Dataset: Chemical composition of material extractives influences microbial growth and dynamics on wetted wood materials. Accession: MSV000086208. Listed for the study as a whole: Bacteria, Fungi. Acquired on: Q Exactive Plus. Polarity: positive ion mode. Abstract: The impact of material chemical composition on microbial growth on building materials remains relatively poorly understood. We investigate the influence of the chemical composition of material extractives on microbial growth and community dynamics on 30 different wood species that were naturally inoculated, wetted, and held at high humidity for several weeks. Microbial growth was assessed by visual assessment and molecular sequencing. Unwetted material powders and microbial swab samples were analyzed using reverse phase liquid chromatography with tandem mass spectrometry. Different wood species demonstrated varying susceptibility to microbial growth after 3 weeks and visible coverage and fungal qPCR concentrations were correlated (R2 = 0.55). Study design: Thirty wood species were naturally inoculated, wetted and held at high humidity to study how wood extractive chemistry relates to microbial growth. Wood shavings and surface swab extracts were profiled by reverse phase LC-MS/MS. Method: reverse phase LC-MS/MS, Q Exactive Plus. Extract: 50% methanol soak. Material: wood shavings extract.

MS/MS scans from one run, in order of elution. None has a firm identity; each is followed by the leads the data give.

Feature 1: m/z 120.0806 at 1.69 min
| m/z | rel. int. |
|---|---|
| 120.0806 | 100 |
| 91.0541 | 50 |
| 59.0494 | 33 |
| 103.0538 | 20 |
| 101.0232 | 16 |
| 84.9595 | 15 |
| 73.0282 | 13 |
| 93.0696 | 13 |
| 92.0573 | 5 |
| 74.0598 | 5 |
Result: Composition C8H10N+; not identified further.

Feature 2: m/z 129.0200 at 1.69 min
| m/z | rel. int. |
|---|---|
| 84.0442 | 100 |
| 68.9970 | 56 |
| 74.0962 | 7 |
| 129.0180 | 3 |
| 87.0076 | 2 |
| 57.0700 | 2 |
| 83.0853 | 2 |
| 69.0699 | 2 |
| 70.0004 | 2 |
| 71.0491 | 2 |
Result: Best ion formula, uncertain: C5H5O4+. Much of the strong signal is not assigned to this ion.

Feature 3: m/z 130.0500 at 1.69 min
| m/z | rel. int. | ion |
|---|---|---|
| 84.0442 | 100 | C4H6NO+ (CH2O2 lost) |
| 68.9970 | 20 | C3HO2+ (C2H7NO lost) |
| 130.0497 | 20 | precursor |
| 74.0963 | 13 |  |
| 85.0475 | 4 |  |
| 57.0701 | 4 |  |
| 85.0282 | 3 |  |
| 75.0259 | 2 |  |
| 84.0805 | 2 |  |
| 71.0490 | 1 |  |
Result: C5H8NO3+; most likely C5H7NO3 as [M+H]+. No structure assigned. Likely class: Carboxylic acids and derivatives. (p = 0.77).
Ranked candidates: Pyroglutamic acid, O=C1CCC(C(=O)O)N1 as [M+H]+, p=28%; glutamic acid, NC(CCC(=O)O)C(=O)O as [M+H-H2O]+, p=14%; 4-hydroxy-2,3-dihydro-1H-pyrrole-2-carboxylic acid, O=C(O)C1CC(O)=CN1 as [M+H]+, p=7%; 3,4-dihydro-2H-1,4-oxazine-3-carboxylic acid, O=C(O)C1COC=CN1 as [M+H]+, p=5%; none of these, p=46%

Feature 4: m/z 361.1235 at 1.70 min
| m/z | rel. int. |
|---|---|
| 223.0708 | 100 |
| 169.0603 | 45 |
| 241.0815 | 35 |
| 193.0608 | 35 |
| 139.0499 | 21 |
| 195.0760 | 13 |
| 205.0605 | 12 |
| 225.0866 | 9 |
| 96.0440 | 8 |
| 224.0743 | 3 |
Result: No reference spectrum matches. Ranked ion formulas (unconfirmed): C14H21N2O9+ (score 0.77, explains 88%). The first would be C14H20N2O9 as [M+H]+. If C14H21N2O9+: fragment formulas: 241.0815 C10H13N2O5+, 225.0866 C10H13N2O4+, 223.0708 C10H11N2O4+, 195.0760 C9H11N2O3+, 193.0608 C9H9N2O3+, 169.0603 C7H9N2O3+, 139.0499 C6H7N2O2+, 96.0440 C5H6NO+.

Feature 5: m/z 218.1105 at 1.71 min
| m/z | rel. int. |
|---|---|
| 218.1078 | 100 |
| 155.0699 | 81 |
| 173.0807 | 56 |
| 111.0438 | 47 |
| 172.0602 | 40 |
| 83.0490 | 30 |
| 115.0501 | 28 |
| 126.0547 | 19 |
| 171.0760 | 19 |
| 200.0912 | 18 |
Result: Best ion formula, uncertain: C10H17O5+. The selected precursor is its M+1 isotope peak. (p = 0.80)

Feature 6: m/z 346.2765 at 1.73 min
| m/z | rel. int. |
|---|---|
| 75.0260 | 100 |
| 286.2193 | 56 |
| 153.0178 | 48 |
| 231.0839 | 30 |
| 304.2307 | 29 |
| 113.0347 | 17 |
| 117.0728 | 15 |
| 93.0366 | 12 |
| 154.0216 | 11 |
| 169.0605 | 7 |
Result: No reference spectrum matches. No formula scored well. Neutral losses: C3H6 to 304.2307.

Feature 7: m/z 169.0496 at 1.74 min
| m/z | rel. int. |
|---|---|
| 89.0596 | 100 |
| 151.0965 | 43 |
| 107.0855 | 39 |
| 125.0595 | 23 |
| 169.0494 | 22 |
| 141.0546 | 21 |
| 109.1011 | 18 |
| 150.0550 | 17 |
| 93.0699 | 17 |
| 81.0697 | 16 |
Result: C8H9O4+; most likely C8H8O4 as [M+H]+. No structure assigned.

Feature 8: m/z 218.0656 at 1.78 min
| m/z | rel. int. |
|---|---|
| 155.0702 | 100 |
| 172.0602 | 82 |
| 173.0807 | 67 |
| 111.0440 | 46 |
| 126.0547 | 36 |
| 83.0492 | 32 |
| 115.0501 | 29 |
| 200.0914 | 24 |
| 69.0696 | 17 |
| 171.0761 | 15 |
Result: C8H12NO6+; most likely C8H11NO6 as [M+H]+. No structure assigned.

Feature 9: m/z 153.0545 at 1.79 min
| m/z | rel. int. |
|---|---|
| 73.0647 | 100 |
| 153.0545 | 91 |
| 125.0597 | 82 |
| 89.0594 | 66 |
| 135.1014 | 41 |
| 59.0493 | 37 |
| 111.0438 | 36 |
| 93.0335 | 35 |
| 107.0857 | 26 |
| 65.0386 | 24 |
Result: Composition C8H9O3+; not identified further. Possibly formed in the source.

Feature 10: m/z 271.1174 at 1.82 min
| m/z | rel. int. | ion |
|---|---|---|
| 137.0598 | 100 | C8H9O2+ |
| 87.0441 | 46 | C4H7O2+ |
| 182.0574 | 40 | C9H10O4+• |
| 99.0076 | 26 | C4H3O3+ |
| 156.9969 | 16 |  |
| 140.0342 | 16 |  |
| 147.0442 | 15 | C9H7O2+ |
| 124.9910 | 14 |  |
| 139.0496 | 13 |  |
| 133.0286 | 11 | C8H5O2+ |
Result: C13H19O6+; most likely C13H18O6 as [M+H]+. No structure assigned. A better scan would help confirm this. (p = 0.91)

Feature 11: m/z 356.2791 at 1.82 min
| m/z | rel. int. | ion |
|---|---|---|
| 161.0958 | 100 | C11H13O+ |
| 249.1847 | 96 |  |
| 177.0909 | 49 | C11H13O2+ |
| 176.1193 | 30 | C12H16O+• |
| 153.0548 | 21 | C8H9O3+ |
| 127.0390 | 8 | C6H7O3+ |
| 123.0437 | 8 | C7H7O2+ |
| 250.1891 | 8 |  |
| 118.0776 | 7 |  |
| 160.1245 | 7 |  |
Result: Tentatively 1,4-bis(2-tert-butylperoxypropan-2-yl)benzene, CC(C)(C)OOC(C)(C)c1ccc(C(C)(C)OOC(C)(C)C)cc1 (C20H34O4, [M+NH4]+). (p = 0.54).
Ranked candidates for C20H34O4 [M+NH4]+: 1,4-bis(2-tert-butylperoxypropan-2-yl)benzene, CC(C)(C)OOC(C)(C)c1ccc(C(C)(C)OOC(C)(C)C)cc1, p=54%; none of these, p=46%

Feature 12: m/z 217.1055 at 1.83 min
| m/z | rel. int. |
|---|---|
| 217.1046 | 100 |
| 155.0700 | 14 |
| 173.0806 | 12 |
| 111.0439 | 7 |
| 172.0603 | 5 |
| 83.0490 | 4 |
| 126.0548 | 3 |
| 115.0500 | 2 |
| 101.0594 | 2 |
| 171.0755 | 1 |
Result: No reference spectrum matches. No formula scored well. Low-mass fragments fit 171.0755 C7H11N2O3+, 111.0439 C6H7O2+.

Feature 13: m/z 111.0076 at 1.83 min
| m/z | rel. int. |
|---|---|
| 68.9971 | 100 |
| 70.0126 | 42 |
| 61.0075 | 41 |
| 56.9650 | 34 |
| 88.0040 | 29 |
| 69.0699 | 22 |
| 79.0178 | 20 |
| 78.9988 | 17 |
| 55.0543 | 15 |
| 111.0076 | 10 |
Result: Composition C5H3O3+; not identified further. Possibly formed in the source.

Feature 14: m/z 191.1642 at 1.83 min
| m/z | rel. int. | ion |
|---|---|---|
| 59.0493 | 100 | C3H7O+ |
| 139.0392 | 42 |  |
| 105.9628 | 27 |  |
| 57.0700 | 16 | C4H9+ |
| 67.0542 | 16 | C5H7+ |
| 106.0498 | 14 |  |
| 85.0284 | 9 |  |
| 144.0292 | 9 |  |
| 98.0235 | 9 |  |
| 69.0334 | 8 | C4H5O+ |
Result: C10H23O3+; most likely C10H22O3 as [M+H]+. No structure assigned. (p = 0.82)

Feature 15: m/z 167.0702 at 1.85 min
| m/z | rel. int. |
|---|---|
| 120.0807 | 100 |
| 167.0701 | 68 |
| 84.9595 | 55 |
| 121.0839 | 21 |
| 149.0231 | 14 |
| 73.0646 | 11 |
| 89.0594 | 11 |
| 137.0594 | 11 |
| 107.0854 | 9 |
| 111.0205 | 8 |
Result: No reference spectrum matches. No formula scored well. Neutral losses: CH2O to 137.0594. Low-mass fragments fit 107.0854 C8H11+, 89.0594 C4H9O2+.
